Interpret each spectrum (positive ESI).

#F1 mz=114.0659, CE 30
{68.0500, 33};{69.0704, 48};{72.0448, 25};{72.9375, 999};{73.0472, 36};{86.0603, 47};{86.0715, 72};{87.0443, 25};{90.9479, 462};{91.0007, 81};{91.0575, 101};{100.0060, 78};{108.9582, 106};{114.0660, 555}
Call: Tentative composition C4H8N3O+. The call may need more than this one scan. Some main peaks are unassigned, so the spectrum may be mixed. The spectrum may be mixed. Retention time: 10.9 min.

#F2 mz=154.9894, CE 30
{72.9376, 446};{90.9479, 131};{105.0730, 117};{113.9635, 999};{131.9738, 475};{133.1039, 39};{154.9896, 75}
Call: Reads as inorganic or metal-containing ion. Retention time: 10.9 min.

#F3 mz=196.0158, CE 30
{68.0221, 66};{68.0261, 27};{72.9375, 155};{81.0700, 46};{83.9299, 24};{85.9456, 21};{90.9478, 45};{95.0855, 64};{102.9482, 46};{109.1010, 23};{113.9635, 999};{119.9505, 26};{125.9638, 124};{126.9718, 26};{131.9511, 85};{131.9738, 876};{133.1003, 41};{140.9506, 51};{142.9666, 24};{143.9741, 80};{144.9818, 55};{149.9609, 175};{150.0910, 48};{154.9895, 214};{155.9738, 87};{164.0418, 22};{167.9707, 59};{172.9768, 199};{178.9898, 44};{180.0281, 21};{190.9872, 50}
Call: Reads as inorganic or metal-containing ion. Retention time: 10.9 min.

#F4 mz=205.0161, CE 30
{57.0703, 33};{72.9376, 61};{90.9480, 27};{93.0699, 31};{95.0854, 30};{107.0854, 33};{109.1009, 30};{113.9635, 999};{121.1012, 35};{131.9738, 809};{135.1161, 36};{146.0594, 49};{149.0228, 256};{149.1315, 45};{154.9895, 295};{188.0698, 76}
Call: Reads as inorganic or metal-containing ion. Retention time: 10.9 min.

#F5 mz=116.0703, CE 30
{70.0656, 999} "C4H8N+";{71.0689, 38};{74.9380, 131};{88.0758, 28};{92.9482, 90};{110.9586, 22};{116.0704, 267} "precursor"
Call: [M+H]+ of C5H9NO2; best candidate, uncertain: Proline, O=C(O)C1CCCN1. Class: Carboxylic acids and derivatives. Retention time: 11.1 min.
Chance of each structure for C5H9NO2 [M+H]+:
  Proline, O=C(O)C1CCCN1 (51%)
  not listed (49%)

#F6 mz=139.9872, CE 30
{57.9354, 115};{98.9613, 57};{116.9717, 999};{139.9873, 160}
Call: Reads as inorganic or metal-containing ion. Retention time: 11.1 min.

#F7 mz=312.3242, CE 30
{55.0549, 19} "C4H7+";{57.0342, 7} "C3H5O+";{57.0705, 30} "C4H9+";{58.0658, 9} "C3H8N+";{62.0606, 49} "C2H8NO+";{67.0547, 7} "C5H7+";{69.0704, 37} "C5H9+";{71.0860, 23} "C5H11+";{74.0603, 6} "C3H8NO+";{81.0701, 13} "C6H9+";{83.0858, 38} "C6H11+";{85.1015, 16} "C6H13+";{95.0856, 16} "C7H11+";{97.1013, 20} "C7H13+";{109.1012, 6} "C8H13+";{123.1167, 6} "C9H15+";{294.3141, 39} "C20H40N+";{312.3245, 999} "precursor"
Call: Likely formula C20H41NO ([M+H]+, ion C20H42NO+). Class: Organonitrogen compounds. Retention time: 11.2 min.
Chance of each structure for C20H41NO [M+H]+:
  2-[[(Z)-octadec-9-enyl]amino]ethanol, CCCCCCCCC=CCCCCCCCCNCCO (46%)
  not listed (54%)

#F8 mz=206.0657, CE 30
{59.9908, 22};{88.0218, 197} "C3H6NS+";{115.9639, 216};{116.0527, 999} "C5H10NS+";{117.0563, 38};{133.9742, 121};{156.9899, 37};{184.0007, 67};{206.0657, 160} "precursor"
Call: Tentative composition C8H16NOS2+. The call may need more than this one scan. Retention time: 11.2 min.
Chance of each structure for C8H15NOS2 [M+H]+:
  oxiran-2-ylmethyl N,N-diethylcarbamodithioate, CCN(CC)C(=S)SCC1CO1 (12%)
  2-oxopropyl N,N-diethylcarbamodithioate, CCN(CC)C(=S)SCC(C)=O (6%)
  not listed (82%)

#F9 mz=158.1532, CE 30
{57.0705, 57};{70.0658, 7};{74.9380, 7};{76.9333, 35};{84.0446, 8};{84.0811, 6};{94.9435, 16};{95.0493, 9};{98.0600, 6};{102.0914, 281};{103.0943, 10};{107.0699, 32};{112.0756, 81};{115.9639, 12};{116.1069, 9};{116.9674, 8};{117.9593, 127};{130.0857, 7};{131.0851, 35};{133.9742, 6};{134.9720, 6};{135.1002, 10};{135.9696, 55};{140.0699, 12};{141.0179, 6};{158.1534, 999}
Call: Likely formula C9H19NO ([M+H]+, ion C9H20NO+). Retention time: 11.3 min.

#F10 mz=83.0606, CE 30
{53.0027, 81};{55.0548, 262};{56.0296, 65};{56.0501, 999} "C3H6N+";{61.0066, 58};{68.0367, 568};{77.9222, 68};{83.0607, 278} "precursor"
Call: Tentative composition C4H7N2+. Retention time: 11.3 min.
Chance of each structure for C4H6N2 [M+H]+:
  Fomepizole, Cc1cn[nH]c1 (23%)
  4-methylimidazole, Cc1cnc[nH]1 (6%)
  1-Methylimidazole, Cn1ccnc1 (5%)
  2-Methylimidazole, Cc1ncc[nH]1 (4%)
  not listed (62%)

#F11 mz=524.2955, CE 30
{60.0813, 57} "C3H10N+";{67.0547, 25};{69.0703, 39};{81.0701, 34};{83.0859, 37};{86.0966, 187} "C5H12N+";{87.1000, 49};{88.0395, 81} "C3H6NO2+";{95.0856, 35};{97.1013, 24};{104.1070, 854} "C5H14NO+";{105.1102, 267};{106.0499, 42} "C3H8NO3+";{106.1117, 44};{109.1011, 21};{121.1007, 24};{124.9995, 69} "C2H6O4P+";{155.0097, 43} "C3H8O5P+";{184.0725, 999} "C5H15NO4P+";{185.0761, 369};{186.0769, 257};{265.2513, 25};{339.2876, 393};{340.2911, 69};{352.2831, 20};{506.3491, 119}
Call: Probably LPS 18:1, C24H46NO9P, as [M+H]+. The spectrum may be mixed. Retention time: 11.3 min.

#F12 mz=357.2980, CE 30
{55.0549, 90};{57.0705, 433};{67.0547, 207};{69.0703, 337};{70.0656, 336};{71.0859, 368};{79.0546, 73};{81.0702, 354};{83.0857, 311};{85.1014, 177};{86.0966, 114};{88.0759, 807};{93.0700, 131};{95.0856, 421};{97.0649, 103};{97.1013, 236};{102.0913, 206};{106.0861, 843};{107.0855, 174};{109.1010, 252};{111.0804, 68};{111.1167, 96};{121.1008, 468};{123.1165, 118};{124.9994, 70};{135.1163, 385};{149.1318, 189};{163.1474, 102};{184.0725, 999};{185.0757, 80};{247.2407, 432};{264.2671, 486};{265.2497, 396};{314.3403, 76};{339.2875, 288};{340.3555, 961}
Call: By mass alone: 149.1318 C11H17+, 135.1163 C10H15+, 123.1165 C9H15+, 121.1008 C9H13+, 111.1167 C8H15+, 111.0804 C7H11O+, 109.1010 C8H13+, 107.0855 C8H11+, 106.0861 C4H12NO2+, 102.0913 C5H12NO+, 97.1013 C7H13+, 97.0649 C6H9O+, 95.0856 C7H11+, 93.0700 C7H9+, 88.0759 C4H10NO+, 86.0966 C5H12N+, 85.1014 C6H13+, 83.0857 C6H11+, 81.0702 C6H9+, 79.0546 C6H7+, 71.0859 C5H11+, 70.0656 C4H8N+, 69.0703 C5H9+, 67.0547 C5H7+. Commonly read as 70.0656 (proline immonium), though other structures fit. Retention time: 11.4 min.

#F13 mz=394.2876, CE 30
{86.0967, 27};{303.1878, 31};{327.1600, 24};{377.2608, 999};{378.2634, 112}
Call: Composition C21H37N4O3+; not identified further. What was isolated is the M+1 isotope of that ion. Retention time: 11.6 min.

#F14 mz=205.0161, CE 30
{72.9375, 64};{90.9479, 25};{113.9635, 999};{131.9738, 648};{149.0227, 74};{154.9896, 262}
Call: Reads as inorganic or metal-containing ion. Retention time: 11.6 min.

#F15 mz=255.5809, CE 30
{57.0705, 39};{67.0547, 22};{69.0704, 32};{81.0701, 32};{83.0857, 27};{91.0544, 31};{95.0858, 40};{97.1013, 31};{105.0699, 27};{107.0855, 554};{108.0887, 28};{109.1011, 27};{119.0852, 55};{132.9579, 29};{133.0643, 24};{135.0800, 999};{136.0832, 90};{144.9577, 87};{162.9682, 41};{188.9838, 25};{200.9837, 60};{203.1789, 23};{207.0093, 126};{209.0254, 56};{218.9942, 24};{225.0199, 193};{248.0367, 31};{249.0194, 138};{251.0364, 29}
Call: No annotation. Retention time: 11.7 min.

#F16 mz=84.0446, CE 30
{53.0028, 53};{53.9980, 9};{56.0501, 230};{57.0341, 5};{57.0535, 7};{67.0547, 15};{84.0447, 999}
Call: Losses from the precursor: CO to 56.0501. The spectrum may be mixed. Retention time: 11.7 min.

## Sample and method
Sample origin: Homo sapiens
Strain: RKO
Material: colorectal cancer cells
Treatment: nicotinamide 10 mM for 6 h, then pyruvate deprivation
Time: 72 h pyruvate deprivation
Method: positive mode, HSS T3 reversed phase
Run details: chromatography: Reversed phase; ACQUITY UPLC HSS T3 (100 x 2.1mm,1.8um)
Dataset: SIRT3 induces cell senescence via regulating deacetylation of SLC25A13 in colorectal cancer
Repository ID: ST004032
